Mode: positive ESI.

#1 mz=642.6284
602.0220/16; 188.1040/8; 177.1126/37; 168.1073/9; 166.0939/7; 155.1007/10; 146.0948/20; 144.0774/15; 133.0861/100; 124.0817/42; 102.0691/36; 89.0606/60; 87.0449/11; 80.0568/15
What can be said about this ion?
Low-mass fragments fit 89.0606 C4H9O2+, 87.0449 C4H7O2+. Often a marker: 89.0606 (polyethylene glycol unit); isomers are possible. Observed at 4.6 min.

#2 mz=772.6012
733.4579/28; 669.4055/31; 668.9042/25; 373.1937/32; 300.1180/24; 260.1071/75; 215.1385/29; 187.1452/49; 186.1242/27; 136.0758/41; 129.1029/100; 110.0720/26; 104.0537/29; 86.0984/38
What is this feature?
No annotation. Observed at 4.0 min.

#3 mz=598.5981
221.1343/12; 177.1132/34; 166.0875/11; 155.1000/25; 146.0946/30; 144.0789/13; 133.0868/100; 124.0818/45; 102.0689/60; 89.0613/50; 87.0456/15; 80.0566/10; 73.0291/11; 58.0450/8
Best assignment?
Low-mass fragments fit 73.0291 C3H5O2+. Observed at 4.6 min.

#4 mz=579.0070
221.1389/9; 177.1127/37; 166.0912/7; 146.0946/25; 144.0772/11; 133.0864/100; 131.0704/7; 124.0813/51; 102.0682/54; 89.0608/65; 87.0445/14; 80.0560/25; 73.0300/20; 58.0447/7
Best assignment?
Low-mass fragments fit 89.0608 C4H9O2+, 87.0445 C4H7O2+. Often a marker: 89.0608 (polyethylene glycol unit); isomers are possible. Observed at 4.8 min.

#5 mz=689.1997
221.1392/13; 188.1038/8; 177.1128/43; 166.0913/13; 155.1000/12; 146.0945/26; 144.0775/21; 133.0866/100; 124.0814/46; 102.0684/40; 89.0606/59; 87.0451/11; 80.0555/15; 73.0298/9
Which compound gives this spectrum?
Low-mass fragments fit 89.0606 C4H9O2+, 87.0451 C4H7O2+. Often a marker: 89.0606 (polyethylene glycol unit); isomers are possible. Observed at 4.8 min.

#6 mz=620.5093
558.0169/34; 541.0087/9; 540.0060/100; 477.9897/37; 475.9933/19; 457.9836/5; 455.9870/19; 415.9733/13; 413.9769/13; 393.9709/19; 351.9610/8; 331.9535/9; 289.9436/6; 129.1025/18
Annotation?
Likely inorganic or metal-containing ion. (p = 0.80). Observed at 3.0 min.

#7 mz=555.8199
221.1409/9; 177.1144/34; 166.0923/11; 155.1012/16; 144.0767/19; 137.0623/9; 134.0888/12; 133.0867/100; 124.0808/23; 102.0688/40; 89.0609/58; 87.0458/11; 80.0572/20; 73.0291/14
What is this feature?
Low-mass fragments fit 89.0609 C4H9O2+, 73.0291 C3H5O2+. Often a marker: 89.0609 (polyethylene glycol unit); isomers are possible. Observed at 4.5 min.

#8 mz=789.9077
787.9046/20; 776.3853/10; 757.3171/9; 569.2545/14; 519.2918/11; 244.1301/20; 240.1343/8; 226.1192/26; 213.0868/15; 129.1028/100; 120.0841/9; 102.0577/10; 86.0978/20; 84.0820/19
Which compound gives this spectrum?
Low-mass fragments fit 86.0978 C5H12N+, 84.0820 C5H10N+. Often a marker: 86.0978 (leucine or isoleucine immonium), 84.0820 (lysine or pipecolate immonium); isomers are possible. Observed at 3.0 min.

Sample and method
Organism or sample type: Homo sapiens
MS platform: impact
Material: intestinal biopsy
Clinical group: inflammatory bowel disease
Keywords: IBD, Biopsy, GNPS, metabolomics
MassIVE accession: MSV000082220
